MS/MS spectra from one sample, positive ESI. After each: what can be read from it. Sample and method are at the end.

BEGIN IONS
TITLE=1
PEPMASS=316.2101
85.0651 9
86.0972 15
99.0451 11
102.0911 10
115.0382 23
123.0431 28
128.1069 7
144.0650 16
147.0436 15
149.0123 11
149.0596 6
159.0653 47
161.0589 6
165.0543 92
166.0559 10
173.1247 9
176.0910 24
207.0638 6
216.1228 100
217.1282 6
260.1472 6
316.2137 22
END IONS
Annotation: Likely formula C16H29NO5 ([M+H]+, ion C16H30NO5+). Estimated probability 0.80. Retention time: 1.5 min.
Chance of each structure for C16H29NO5 [M+H]+: COC(=O)CCC(=O)OCCN1C(C)(C)CC(O)CC1(C)C 0.44; C=C(CC(=O)OC)OOCCN1C(C)(C)CC(O)CC1(C)C 0.19; something else 0.37
Assigned peaks: m/z 316.2137 C16H30NO5+ (precursor); m/z 216.1228 C10H18NO4+; m/z 176.0910 C7H14NO4+; m/z 165.0543 C9H9O3+; m/z 161.0589 C10H9O2+; m/z 159.0653 C7H11O4+; m/z 149.0596 C9H9O2+; m/z 147.0436 C9H7O2+; m/z 144.0650 C6H10NO3+; m/z 128.1069 C7H14NO+; m/z 123.0431 C7H7O2+; m/z 115.0382 C5H7O3+; m/z 102.0911 C5H12NO+; m/z 86.0972 C5H12N+; m/z 85.0651 C5H9O+

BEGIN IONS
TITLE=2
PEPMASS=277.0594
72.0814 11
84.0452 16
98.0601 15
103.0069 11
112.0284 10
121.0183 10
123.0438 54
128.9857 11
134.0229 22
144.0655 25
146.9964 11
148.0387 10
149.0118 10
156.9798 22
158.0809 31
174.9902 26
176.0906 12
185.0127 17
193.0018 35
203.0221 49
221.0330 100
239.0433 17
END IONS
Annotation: Likely metal adduct ion. Estimated probability 0.82. Retention time: 1.6 min.

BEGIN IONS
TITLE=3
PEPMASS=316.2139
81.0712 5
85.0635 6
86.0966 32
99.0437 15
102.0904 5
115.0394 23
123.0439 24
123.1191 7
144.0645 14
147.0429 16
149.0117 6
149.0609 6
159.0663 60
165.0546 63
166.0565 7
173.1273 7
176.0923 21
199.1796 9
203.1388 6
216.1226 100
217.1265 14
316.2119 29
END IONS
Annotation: Likely formula C16H29NO5 ([M+H]+, ion C16H30NO5+). Estimated probability 0.73. Retention time: 1.5 min.
Assigned peaks: m/z 316.2119 C16H30NO5+ (precursor); m/z 216.1226 C10H18NO4+; m/z 176.0923 C7H14NO4+; m/z 165.0546 C9H9O3+; m/z 147.0429 C9H7O2+; m/z 144.0645 C6H10NO3+; m/z 123.0439 C7H7O2+; m/z 115.0394 C5H7O3+; m/z 102.0904 C5H12NO+; m/z 99.0437 C5H7O2+; m/z 86.0966 C5H12N+

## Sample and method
Source given for the study: food metagenome
MS platform: maXis
Preparation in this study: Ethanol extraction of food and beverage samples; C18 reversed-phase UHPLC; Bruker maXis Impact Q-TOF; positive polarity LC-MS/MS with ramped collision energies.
Material: food and beverage
Extract: ethanol
Method: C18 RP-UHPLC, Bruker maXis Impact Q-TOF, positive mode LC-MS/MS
Title: Global Foodomics dataset 3500
